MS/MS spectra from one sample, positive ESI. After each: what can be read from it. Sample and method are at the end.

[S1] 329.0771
192.065=101 (C10H10NO3+ (loss of C6H3NO3));
197.156=73;
224.045=71;
249.071=128;
265.056=209;
266.059=77;
267.067=73;
293.057=999 (C16H9N2O4+ (loss of 2 H2O));
294.054=238;
311.064=210 (C16H11N2O5+ (loss of H2O))
Annotation: C16H13N2O6+; most likely C16H12N2O6 as [M+H]+. No structure assigned. This scan alone may not settle the call. Confidence 0.92. Elutes at 1.1 min.
Possible structures for C16H12N2O6 [M+H]+ (probability): Actinocin, Cc1c2oc3c(C)ccc(C(=O)O)c3nc-2c(C(=O)O)c(N)c1=O 10% | something else 90%

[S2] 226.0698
98.969=144;
106.065=160 (C7H8N+ (loss of C3H4O5));
107.035=387 (C3H7O4+ (loss of C7H5NO));
134.058=267 (C8H8NO+ (loss of C2H4O4));
135.031=999;
136.034=262;
153.043=365;
162.056=580;
180.067=251;
187.092=132
Annotation: C10H12NO5+; most likely C10H11NO5 as [M+H]+. No structure assigned. Confidence 0.77. Elutes at 0.7 min.

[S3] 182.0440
97.968=190;
108.044=936 (C6H6NO+ (loss of C2H2O3));
109.028=166 (C6H5O2+ (loss of C2H3NO2));
109.049=102;
121.028=69 (C7H5O2+ (loss of CH3NO2));
123.045=74;
136.038=344 (C7H6NO2+ (loss of CH2O2));
137.061=96;
164.034=999 (C8H6NO3+ (loss of H2O));
165.038=103
Annotation: C8H8NO4+; most likely C8H7NO4 as [M+H]+. No structure assigned. This scan alone may not settle the call. Confidence 0.77. Elutes at 1.4 min.

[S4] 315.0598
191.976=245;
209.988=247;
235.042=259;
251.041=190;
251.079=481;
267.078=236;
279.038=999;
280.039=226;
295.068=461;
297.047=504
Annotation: Ion formula C15H11N2O6+; adduct and structure open. This scan alone may not settle the call. Much of the strong signal is not assigned to this ion. Elutes at 1.7 min.

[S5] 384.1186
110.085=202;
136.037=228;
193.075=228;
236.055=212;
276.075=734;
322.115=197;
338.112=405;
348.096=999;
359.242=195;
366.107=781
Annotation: C19H18N3O6+; most likely C19H17N3O6 as [M+H]+. No structure assigned. Elutes at 1.9 min.

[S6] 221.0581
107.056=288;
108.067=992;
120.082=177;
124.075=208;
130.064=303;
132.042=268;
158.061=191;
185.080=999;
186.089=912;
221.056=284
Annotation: Ion formula probably C10H10ClN4+. This scan alone may not settle the call. Much of the strong signal is not assigned to this ion. Elutes at 0.6 min.

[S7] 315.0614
164.029=117;
235.050=118;
251.043=246;
251.080=145;
267.074=145;
279.039=999;
280.041=266;
295.072=170;
297.051=435 (C15H9N2O5+ (loss of H2O));
297.109=136
Annotation: Ion formula probably C15H11N2O6+. Confidence 0.55. Elutes at 1.7 min.

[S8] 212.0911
103.055=147 (C8H7+ (loss of C2H7NO4));
120.045=148 (C7H6NO+ (loss of C3H8O3));
120.080=401 (C8H10N+ (loss of C2H4O4));
133.052=124;
135.031=258;
148.039=299 (C8H6NO2+ (loss of C2H8O2));
148.075=629 (C9H10NO+ (loss of CH2O2 + H2O));
176.070=999 (C10H10NO2+ (loss of 2 H2O));
177.072=153;
194.078=130
Annotation: [M+H]+ of C10H13NO4; a weak lead is CC(O)CNc1c(O)cccc1C(=O)O or something close to it. Likely class: Benzene and substituted derivatives. Confidence 0.59. Elutes at 0.5 min.
Possible structures for C10H13NO4 [M+H]+ (probability): CC(O)CNc1cc(C(=O)O)ccc1O 17% | CC(O)CNc1c(O)cccc1C(=O)O 10% | CC(O)CNc1ccc(O)c(C(=O)O)c1 (in silico) 7% | something else 66%

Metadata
Listed for the study as a whole: Homo sapiens, Rattus norvegicus
Acquired on: maXis
Preparation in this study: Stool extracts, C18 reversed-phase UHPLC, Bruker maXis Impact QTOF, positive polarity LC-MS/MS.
Material: stool
Method: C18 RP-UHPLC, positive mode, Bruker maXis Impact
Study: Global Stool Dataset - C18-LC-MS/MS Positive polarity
